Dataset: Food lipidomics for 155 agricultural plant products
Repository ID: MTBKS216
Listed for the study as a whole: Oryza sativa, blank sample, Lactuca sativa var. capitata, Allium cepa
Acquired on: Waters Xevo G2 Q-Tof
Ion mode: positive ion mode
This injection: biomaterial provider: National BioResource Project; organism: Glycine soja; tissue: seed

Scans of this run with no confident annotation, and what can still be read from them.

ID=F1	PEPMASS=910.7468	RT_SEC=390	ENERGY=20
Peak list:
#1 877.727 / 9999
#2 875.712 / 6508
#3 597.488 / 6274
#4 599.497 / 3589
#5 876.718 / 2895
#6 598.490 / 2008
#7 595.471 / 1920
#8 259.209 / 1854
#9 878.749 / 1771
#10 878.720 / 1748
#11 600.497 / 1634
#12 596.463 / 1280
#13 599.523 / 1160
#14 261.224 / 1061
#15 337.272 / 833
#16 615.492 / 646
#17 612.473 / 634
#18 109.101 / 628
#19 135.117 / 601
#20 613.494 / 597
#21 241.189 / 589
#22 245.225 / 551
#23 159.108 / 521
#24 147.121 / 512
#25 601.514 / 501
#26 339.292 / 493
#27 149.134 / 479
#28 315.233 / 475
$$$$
Losses from the precursor: H2O + NH3 to 875.712. The ion is C57H100NO7+. Likely class: Glycerolipids. (p = 0.99)

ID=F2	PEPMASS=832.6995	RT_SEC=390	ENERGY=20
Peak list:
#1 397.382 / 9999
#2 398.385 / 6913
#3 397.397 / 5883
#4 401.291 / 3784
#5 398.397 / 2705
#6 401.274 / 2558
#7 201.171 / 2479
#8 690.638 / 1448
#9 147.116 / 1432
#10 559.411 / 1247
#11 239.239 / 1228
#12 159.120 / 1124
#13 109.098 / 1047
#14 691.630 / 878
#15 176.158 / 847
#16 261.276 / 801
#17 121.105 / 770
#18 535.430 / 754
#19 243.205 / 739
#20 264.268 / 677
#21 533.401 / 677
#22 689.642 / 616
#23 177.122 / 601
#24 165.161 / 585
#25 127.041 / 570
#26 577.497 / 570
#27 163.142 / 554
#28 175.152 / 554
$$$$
The ion is C51H94NO7+.

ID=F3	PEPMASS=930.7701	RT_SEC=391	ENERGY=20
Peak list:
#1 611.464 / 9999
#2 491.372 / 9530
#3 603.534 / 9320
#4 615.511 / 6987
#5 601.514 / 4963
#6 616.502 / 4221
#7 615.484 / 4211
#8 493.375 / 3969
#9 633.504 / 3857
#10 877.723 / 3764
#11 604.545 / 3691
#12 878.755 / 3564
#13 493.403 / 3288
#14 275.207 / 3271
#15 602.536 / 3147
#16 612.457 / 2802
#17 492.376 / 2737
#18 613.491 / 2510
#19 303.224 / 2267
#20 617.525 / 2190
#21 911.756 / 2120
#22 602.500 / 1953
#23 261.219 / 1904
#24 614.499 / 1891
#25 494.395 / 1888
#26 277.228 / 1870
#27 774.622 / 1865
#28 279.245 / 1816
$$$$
Ion formula probably C57H104NO8+. A better scan would help confirm this. (p = 0.75)

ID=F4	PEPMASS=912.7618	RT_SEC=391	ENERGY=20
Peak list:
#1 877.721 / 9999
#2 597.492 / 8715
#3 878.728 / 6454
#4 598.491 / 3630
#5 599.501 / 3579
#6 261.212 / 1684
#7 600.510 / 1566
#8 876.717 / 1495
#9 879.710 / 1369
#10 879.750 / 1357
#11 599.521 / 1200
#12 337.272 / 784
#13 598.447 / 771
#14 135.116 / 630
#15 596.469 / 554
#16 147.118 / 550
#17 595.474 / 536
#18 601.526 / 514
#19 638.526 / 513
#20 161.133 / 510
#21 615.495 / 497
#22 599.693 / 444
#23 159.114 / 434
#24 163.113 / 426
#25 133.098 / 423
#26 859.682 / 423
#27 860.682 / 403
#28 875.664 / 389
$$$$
The ion is C57H102NO7+. Likely class: Glycerolipids. (p = 0.99)

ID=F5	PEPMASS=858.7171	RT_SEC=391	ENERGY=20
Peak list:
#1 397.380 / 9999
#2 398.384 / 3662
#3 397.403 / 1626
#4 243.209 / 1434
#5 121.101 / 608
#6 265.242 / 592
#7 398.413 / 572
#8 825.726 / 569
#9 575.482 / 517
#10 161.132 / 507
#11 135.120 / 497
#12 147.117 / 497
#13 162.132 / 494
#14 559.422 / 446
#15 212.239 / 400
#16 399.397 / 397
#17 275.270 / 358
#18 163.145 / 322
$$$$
The ion is C53H96NO7+. A better scan would help confirm this.

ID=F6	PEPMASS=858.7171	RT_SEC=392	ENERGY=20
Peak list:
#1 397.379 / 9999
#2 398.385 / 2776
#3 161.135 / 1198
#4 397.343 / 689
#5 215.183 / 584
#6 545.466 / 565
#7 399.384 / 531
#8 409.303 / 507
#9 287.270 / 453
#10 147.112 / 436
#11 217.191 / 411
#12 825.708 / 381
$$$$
The ion is C53H96NO7+.

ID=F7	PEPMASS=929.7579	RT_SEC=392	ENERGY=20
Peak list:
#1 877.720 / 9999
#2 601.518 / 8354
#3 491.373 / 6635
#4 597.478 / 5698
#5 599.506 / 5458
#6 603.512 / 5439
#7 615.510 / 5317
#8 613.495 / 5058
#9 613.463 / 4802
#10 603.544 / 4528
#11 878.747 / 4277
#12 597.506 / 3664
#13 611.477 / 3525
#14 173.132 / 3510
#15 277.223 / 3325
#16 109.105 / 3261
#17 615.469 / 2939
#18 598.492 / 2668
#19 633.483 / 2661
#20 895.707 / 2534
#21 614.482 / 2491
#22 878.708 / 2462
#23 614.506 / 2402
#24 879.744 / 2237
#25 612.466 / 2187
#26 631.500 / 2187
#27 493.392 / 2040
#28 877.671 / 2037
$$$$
Ion formula probably C57H102NO8+. What was isolated is the M+1 isotope of that ion. (p = 0.72)

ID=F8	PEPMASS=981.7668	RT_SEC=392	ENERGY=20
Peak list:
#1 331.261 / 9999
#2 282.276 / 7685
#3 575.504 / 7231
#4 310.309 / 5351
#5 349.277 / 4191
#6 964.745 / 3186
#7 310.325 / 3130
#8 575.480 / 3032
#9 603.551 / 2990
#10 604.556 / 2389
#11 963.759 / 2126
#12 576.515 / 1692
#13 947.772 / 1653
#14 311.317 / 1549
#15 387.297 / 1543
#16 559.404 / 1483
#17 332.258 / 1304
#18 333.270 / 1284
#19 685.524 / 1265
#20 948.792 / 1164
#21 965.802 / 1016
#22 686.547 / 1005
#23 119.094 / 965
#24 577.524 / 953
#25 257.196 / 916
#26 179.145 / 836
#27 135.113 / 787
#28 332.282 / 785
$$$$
Losses from the precursor: NH3 to 964.745, H2O to 963.759.

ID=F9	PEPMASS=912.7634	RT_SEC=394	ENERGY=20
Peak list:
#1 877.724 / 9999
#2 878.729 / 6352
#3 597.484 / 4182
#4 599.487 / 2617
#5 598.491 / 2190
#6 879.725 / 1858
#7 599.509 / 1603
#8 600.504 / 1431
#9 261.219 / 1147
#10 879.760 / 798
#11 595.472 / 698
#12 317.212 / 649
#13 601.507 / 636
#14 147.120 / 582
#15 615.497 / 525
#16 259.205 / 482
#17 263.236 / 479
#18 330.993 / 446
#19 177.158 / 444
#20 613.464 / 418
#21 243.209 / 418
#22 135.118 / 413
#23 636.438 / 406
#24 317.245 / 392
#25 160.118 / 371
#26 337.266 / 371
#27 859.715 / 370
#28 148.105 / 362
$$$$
The ion is C57H102NO7+.

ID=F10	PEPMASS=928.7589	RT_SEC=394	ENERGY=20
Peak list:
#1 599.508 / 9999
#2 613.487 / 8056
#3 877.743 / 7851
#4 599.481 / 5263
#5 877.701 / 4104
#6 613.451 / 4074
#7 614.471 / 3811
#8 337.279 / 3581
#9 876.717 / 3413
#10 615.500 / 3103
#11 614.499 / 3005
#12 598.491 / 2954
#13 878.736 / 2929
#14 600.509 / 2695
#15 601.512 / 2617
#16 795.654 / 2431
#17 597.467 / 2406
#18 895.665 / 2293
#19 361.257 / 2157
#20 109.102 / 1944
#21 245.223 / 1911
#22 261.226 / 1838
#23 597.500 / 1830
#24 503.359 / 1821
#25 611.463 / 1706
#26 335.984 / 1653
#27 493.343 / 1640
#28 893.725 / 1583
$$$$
Losses from the precursor: H2O + NH3 to 893.725. Ion formula probably C57H102NO8+. (p = 0.74)

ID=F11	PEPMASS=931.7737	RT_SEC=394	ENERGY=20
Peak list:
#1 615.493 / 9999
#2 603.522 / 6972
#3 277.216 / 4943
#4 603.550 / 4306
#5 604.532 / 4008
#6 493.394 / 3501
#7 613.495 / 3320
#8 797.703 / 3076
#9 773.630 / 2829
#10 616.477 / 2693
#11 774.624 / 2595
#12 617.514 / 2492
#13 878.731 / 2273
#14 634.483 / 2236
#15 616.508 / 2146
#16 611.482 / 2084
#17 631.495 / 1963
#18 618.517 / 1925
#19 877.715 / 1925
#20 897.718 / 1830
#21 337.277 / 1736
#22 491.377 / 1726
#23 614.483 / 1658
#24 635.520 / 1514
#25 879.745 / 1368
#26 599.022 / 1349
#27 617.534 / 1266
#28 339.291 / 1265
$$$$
Ion formula probably C61H103O6+.

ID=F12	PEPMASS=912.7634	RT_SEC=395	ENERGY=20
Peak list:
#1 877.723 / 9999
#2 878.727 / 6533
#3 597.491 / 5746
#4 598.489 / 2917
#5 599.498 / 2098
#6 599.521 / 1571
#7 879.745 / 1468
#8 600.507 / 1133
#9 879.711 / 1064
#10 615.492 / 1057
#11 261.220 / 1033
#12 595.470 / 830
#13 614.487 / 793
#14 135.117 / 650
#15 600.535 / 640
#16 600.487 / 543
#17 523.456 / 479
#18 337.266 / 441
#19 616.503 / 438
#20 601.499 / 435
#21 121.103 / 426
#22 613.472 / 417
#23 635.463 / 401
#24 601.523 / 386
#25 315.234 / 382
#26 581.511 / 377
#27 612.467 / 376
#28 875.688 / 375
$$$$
The ion is C57H102NO7+. Likely class: Glycerolipids. (p = 0.99)

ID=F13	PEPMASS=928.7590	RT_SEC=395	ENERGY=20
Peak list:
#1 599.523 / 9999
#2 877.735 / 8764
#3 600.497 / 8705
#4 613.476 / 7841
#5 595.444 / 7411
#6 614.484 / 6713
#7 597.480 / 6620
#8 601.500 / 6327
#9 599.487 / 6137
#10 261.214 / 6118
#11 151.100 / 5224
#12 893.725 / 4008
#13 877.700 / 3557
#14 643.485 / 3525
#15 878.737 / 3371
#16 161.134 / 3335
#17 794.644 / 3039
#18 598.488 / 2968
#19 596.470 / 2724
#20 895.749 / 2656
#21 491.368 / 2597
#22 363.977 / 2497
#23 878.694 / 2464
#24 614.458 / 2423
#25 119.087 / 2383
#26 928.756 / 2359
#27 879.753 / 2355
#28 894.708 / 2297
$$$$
Losses from the precursor: H2O + NH3 to 893.725. Ion formula probably C57H102NO8+. A better scan would help confirm this. (p = 0.72)

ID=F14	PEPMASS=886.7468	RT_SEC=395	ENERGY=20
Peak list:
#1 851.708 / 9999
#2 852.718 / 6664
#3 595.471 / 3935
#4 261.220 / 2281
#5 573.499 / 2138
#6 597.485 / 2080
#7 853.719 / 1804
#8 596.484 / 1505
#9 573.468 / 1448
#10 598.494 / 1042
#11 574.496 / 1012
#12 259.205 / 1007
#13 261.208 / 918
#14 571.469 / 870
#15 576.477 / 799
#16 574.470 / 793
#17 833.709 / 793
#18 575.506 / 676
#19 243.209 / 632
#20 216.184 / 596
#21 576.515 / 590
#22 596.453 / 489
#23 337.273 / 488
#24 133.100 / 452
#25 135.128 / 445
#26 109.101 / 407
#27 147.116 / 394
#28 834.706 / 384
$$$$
The ion is C55H100NO7+. Likely class: Glycerolipids. (p = 0.98)

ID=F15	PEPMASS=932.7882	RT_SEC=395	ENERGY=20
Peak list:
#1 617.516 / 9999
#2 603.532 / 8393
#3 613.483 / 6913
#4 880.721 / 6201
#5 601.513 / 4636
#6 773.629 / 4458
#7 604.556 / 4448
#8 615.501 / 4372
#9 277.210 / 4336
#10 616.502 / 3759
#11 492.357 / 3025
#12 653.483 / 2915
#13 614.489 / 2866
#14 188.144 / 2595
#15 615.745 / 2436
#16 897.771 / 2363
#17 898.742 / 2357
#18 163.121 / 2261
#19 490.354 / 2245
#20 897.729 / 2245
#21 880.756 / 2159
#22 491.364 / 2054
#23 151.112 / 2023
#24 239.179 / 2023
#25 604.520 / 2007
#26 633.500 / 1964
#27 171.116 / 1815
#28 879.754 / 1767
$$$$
Ion formula probably C57H106NO8+. A better scan would help confirm this. (p = 0.78)

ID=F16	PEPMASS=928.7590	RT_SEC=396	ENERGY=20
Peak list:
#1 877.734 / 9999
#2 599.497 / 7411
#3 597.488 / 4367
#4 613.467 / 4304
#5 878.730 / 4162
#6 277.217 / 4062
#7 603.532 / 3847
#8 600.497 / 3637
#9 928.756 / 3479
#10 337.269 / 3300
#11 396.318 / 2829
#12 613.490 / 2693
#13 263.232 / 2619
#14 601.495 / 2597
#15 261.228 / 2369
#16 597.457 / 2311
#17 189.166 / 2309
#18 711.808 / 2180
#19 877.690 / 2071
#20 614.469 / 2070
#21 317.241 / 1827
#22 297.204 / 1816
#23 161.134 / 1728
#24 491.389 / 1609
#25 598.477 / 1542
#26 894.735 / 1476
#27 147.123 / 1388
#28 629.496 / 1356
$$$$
Ion formula probably C57H102NO8+. (p = 0.64)

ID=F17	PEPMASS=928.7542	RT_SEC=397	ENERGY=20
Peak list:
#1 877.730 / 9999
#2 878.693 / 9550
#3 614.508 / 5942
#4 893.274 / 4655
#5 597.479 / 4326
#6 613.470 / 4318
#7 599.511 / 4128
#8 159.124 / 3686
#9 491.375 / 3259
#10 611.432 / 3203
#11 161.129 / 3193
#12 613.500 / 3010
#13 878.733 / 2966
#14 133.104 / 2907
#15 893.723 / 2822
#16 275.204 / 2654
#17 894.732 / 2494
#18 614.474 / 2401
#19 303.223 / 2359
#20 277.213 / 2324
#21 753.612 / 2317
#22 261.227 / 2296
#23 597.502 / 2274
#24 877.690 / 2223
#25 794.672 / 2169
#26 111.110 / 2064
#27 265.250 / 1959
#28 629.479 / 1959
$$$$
Losses from the precursor: H2O + NH3 to 893.723. Ion formula probably C57H102NO8+. A better scan would help confirm this.

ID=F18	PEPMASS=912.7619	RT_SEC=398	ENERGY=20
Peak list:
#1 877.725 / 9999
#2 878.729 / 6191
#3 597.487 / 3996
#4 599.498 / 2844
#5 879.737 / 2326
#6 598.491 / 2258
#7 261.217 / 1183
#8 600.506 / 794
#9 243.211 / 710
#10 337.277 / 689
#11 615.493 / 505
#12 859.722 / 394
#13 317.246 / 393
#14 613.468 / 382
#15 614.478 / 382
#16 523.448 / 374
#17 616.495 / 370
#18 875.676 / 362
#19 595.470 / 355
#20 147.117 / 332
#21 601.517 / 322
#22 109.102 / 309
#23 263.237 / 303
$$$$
Ion formula probably C57H102NO7+. Likely class: Glycerolipids. (p = 0.78)

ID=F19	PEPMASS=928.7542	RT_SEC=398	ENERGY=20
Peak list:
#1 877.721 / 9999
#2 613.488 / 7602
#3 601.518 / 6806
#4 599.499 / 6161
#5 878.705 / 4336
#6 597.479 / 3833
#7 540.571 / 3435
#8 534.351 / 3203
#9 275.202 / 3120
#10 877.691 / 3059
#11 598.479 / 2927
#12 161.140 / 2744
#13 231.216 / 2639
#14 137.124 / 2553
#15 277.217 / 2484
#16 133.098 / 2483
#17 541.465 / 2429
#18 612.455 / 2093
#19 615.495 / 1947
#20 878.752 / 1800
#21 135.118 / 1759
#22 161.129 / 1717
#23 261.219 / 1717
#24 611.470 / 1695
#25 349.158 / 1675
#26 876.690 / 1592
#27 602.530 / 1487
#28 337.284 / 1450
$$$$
Ion formula probably C57H102NO8+. A better scan would help confirm this. (p = 0.72)
